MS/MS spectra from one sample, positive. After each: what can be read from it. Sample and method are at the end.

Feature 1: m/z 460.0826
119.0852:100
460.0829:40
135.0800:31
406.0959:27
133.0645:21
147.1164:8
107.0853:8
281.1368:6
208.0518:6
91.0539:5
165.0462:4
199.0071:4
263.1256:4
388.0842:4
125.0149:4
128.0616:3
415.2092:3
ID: By mass alone: 147.1164 C11H15+, 119.0852 C9H11+, 107.0853 C8H11+, 91.0539 C7H7+. RT 4.9 min.

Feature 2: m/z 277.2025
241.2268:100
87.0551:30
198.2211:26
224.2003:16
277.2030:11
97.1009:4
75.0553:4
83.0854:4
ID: Neutral losses: HCl to 241.2268. By mass alone: 87.0551 C3H7N2O+. RT 5.0 min.

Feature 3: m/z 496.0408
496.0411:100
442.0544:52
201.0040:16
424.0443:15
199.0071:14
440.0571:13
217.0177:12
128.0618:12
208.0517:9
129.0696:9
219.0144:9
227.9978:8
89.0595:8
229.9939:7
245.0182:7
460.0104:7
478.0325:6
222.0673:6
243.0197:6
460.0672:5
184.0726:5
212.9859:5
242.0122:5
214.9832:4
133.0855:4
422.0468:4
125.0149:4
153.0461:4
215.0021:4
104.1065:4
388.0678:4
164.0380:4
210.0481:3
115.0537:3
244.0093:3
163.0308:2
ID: Neutral losses: H2O to 478.0325. By mass alone: 129.0696 C10H9+, 115.0537 C9H7+, 104.1065 C5H14NO+, 89.0595 C4H9O2+. RT 5.2 min.

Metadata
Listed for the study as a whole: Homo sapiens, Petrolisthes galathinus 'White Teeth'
Instrument: Q Exactive
Method: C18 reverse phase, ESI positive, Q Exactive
Extract: methanol-water (1:1)
Dataset: phase2 1000 teeth
MassIVE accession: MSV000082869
